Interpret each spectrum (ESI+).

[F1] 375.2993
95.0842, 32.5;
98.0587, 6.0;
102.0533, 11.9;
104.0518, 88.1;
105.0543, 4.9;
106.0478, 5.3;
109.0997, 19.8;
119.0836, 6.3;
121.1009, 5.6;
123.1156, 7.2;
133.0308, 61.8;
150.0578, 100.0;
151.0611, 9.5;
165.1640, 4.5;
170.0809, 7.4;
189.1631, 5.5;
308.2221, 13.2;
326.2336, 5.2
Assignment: Small ions: 106.0478 C3H8NO3+, 102.0533 C4H8NO2+. No confident formula. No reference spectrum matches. RT 602 s.

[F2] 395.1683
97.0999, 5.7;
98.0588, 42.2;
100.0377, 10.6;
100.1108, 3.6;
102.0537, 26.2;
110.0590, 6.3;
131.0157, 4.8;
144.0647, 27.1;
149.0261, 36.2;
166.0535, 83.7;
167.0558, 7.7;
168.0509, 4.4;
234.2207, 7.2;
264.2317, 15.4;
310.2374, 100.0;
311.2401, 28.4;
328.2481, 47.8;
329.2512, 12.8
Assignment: Small ions: 102.0537 C4H8NO2+, 97.0999 C7H13+. No confident formula. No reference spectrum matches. RT 543 s.

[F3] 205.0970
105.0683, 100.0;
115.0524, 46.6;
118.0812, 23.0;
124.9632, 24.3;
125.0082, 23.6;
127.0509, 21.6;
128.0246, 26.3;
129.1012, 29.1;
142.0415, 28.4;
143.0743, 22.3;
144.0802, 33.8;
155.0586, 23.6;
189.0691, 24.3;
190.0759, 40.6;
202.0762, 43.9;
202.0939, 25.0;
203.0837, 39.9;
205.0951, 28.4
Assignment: Losses from the precursor: C6H6 to 127.0509. No confident formula. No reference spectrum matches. RT 399 s.

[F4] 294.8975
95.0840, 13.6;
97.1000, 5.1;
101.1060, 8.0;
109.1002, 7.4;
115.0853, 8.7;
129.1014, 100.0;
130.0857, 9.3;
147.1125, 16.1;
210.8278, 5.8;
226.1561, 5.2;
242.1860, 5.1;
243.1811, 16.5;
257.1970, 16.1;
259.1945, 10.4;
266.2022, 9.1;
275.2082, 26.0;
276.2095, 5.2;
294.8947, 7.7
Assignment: No confident formula. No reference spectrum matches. RT 414 s.

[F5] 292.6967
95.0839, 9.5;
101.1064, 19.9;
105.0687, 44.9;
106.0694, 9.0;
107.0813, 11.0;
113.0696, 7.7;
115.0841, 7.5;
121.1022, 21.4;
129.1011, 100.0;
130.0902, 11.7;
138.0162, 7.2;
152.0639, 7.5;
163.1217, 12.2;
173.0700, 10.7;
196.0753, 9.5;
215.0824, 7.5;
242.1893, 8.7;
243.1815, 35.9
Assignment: No confident formula. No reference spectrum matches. RT 524 s.

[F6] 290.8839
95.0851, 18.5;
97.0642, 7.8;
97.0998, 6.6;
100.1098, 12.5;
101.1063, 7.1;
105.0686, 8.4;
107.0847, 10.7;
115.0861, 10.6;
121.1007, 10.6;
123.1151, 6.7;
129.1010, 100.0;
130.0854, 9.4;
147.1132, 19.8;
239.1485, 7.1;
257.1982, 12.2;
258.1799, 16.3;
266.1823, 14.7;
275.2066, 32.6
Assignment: No confident formula. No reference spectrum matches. RT 427 s.

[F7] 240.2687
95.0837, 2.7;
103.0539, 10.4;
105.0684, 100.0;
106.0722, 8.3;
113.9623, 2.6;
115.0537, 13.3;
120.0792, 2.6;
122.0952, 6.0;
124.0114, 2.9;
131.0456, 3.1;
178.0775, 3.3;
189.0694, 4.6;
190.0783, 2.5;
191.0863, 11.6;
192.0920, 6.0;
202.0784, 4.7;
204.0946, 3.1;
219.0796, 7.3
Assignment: Candidate ion formulas, none certain: C16H34N+, score 0.35. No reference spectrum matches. RT 567 s.

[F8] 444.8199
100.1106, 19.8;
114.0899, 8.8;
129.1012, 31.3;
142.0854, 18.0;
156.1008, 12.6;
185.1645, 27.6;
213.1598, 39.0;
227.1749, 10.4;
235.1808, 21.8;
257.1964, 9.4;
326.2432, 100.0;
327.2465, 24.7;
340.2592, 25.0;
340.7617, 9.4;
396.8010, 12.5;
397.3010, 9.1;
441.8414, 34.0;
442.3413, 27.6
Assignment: Small ions: 100.1106 C6H14N+. No confident formula. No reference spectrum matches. RT 389 s.

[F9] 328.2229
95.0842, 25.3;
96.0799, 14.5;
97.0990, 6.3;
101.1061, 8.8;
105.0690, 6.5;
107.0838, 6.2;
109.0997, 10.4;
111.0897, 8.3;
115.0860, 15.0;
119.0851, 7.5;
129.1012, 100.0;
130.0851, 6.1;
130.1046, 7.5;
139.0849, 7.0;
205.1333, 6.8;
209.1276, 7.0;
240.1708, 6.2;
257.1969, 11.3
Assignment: Small ions: 115.0860 C5H11N2O+, 101.1061 C5H13N2+, 97.0990 C7H13+. No confident formula. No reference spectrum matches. RT 411 s.

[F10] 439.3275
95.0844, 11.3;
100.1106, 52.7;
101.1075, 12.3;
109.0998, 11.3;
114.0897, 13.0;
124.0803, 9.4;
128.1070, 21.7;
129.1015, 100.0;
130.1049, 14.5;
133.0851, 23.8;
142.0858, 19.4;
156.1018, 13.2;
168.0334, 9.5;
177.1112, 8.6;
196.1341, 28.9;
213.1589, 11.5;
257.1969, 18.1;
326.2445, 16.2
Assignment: Small ions: 101.1075 C5H13N2+, 100.1106 C6H14N+. No confident formula. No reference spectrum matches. RT 377 s.

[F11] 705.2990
100.1106, 10.6 (C6H14N+);
102.0661, 60.5 (C3H8N3O+);
117.0897, 16.8 (C6H13O2+);
124.0796, 53.8;
133.0851, 100.0;
144.0768, 22.9 (C5H10N3O2+);
146.0928, 29.1;
155.0984, 13.2;
159.0918, 39.9 (C10H11N2+);
166.0901, 18.1;
168.1074, 14.0;
177.1127, 38.5;
221.1383, 9.3;
301.1189, 16.8;
318.1447, 11.4;
326.2434, 12.5;
360.1689, 15.4;
388.1655, 20.3
Assignment: Ion C39H41N6O7+, likely [M+H]+ of C39H40N6O7; structure open. RT 495 s.

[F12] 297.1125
95.0840, 100.0 (C7H11+);
97.0995, 26.1;
100.1112, 25.9;
105.0685, 30.9 (C8H9+);
107.0842, 53.6 (C8H11+);
109.0999, 82.4;
119.0855, 19.2 (C9H11+);
121.1007, 42.4;
123.1153, 28.9;
131.0848, 12.0 (C10H11+);
133.1008, 23.6 (C10H13+);
135.1159, 44.0;
147.1157, 11.1;
149.1322, 17.5;
207.0799, 15.2 (C15H11O+ (C3H6O3 lost));
208.0880, 45.4;
220.0869, 13.3;
236.0831, 41.7
Assignment: Ion C18H17O4+, likely [M+H]+ of C18H16O4; structure open. This scan alone may not settle the call. RT 481 s.

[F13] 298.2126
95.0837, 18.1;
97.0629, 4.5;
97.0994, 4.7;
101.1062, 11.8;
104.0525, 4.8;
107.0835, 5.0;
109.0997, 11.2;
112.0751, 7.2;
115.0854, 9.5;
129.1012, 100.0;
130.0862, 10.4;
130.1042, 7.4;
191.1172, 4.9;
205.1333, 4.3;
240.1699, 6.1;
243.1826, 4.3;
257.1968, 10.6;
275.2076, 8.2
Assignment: Small ions: 115.0854 C5H11N2O+, 101.1062 C5H13N2+. No confident formula. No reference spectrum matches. RT 416 s.

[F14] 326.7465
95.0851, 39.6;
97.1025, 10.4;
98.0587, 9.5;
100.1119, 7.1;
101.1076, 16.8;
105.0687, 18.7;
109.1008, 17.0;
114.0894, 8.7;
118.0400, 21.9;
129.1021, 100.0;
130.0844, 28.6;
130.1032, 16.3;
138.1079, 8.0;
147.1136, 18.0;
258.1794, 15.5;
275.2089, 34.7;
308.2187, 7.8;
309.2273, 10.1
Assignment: Small ions: 101.1076 C5H13N2+, 100.1119 C6H14N+, 97.1025 C7H13+. No confident formula. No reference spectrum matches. RT 508 s.

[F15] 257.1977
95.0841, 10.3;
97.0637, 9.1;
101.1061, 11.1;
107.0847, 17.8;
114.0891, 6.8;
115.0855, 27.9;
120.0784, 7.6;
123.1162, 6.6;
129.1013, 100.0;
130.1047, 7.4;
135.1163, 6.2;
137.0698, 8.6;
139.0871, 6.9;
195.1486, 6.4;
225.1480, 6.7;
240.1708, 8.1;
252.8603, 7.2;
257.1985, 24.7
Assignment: Possibly a dimer of the ion at 129.1013. Candidate ion formulas, none certain: C12H25N4O2+, score 0.54. If right, neutral C12H24N4O2, [M+H]+. If C12H25N4O2+: main product ions: 240.1708 C12H22N3O2+, 195.1486 C11H19N2O+, 139.0871 C7H11N2O+, 137.0698 C7H9N2O+, 135.1163 C10H15+, 123.1162 C9H15+, 120.0784 C8H10N+, 115.0855 C5H11N2O+, 107.0847 C8H11+, 101.1061 C5H13N2+, 97.0637 C6H9O+, 95.0841 C7H11+. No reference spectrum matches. RT 358 s.

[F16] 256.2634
95.0838, 100.0 (C7H11+);
96.0858, 6.0;
97.0992, 17.2 (C7H13+);
98.0976, 4.7 (C6H12N+);
107.0835, 17.7 (C8H11+);
109.0642, 5.5;
109.0992, 32.5 (C8H13+);
110.0697, 4.9;
123.1165, 5.9 (C9H15+);
128.1420, 4.9 (C8H18N+);
129.0706, 4.0;
149.0168, 4.5;
157.1035, 5.1;
183.0929, 11.8;
191.0871, 4.3;
211.2228, 4.3;
238.2522, 28.4 (C16H32N+ (H2O lost));
256.2601, 7.8 (C16H34NO+ (precursor))
Assignment: Tentative composition C16H34NO+. RT 542 s.

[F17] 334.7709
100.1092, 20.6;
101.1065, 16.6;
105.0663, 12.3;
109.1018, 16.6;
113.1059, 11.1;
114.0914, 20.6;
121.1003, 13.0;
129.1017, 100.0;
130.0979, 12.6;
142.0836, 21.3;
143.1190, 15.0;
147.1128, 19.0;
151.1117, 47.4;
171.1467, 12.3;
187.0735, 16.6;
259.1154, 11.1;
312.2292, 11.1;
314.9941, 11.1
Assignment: Small ions: 113.1059 C6H13N2+, 109.1018 C8H13+, 101.1065 C5H13N2+. No confident formula. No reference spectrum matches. RT 522 s.

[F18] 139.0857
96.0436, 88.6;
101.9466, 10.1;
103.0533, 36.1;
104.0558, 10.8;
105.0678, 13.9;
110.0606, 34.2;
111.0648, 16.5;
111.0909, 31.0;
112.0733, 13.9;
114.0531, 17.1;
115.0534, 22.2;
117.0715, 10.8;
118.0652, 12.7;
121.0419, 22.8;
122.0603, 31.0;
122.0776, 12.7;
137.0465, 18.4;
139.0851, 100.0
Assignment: Ion C7H11N2O+, likely [M+H]+ of C7H10N2O; structure open. RT 372 s.

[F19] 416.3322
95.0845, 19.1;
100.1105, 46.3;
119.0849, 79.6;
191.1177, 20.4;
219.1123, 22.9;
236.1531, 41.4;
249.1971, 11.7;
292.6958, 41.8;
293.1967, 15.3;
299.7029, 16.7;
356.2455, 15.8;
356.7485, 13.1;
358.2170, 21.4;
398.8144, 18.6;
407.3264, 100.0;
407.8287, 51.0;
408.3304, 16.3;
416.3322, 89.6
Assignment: Small ions: 100.1105 C6H14N+. No confident formula. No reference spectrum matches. RT 538 s.

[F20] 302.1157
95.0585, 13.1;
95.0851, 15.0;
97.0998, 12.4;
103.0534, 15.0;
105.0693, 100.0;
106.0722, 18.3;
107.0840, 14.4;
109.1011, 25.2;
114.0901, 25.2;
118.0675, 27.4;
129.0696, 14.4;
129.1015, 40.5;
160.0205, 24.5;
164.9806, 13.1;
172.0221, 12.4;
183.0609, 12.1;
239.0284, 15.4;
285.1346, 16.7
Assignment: Small ions: 109.1011 C8H13+, 97.0998 C7H13+. Candidate ion formulas, none certain: C12H20N3O4S+, score 0.12. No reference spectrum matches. RT 501 s.

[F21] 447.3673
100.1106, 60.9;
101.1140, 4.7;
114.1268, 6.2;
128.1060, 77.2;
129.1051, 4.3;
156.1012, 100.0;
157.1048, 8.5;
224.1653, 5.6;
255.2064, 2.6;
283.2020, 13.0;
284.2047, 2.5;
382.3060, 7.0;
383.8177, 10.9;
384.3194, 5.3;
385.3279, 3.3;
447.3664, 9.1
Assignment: Small ions: 114.1268 C7H16N+, 100.1106 C6H14N+. Candidate ion formulas, none certain: C26H47N4O2+, score 0.14. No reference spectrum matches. RT 440 s.

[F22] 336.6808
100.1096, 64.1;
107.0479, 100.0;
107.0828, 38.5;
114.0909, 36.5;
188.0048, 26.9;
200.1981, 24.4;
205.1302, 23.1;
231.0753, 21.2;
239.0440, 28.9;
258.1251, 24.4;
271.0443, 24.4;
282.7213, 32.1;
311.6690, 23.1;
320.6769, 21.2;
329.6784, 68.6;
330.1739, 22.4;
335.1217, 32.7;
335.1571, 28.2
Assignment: Small ions: 100.1096 C6H14N+. No confident formula. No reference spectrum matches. RT 555 s.

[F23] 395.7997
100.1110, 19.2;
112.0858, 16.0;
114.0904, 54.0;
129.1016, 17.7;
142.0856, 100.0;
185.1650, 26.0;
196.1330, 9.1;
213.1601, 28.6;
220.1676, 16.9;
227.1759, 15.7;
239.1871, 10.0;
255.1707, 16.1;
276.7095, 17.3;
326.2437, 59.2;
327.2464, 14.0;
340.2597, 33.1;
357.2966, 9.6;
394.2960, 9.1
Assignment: Small ions: 100.1110 C6H14N+. No confident formula. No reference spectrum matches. RT 365 s.

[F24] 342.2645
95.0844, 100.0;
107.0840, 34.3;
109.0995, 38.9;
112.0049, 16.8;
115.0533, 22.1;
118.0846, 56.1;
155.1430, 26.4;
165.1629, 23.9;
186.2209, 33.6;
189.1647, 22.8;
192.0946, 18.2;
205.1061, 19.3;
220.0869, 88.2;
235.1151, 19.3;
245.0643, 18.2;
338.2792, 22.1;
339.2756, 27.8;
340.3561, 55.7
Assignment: Tentative composition C19H36NO4+. This scan alone may not settle the call. RT 598 s.

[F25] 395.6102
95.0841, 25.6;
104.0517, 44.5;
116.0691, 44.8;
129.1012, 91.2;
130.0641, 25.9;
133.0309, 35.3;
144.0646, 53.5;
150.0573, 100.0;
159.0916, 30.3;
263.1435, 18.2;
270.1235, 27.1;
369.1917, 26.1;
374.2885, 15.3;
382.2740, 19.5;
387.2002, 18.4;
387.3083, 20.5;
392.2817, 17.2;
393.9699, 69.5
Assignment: Small ions: 116.0691 C5H10NO2+. No confident formula. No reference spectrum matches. RT 422 s.

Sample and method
Species: Photorhabdus or Xenorhabdus
MS platform: impact
Preparation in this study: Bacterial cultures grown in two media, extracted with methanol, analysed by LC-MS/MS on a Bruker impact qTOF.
Extract: methanol
Method: Bruker impact qTOF LC-MS/MS
Material: bacterial culture extract
Dataset: PhotoXeno Thai screen
Repository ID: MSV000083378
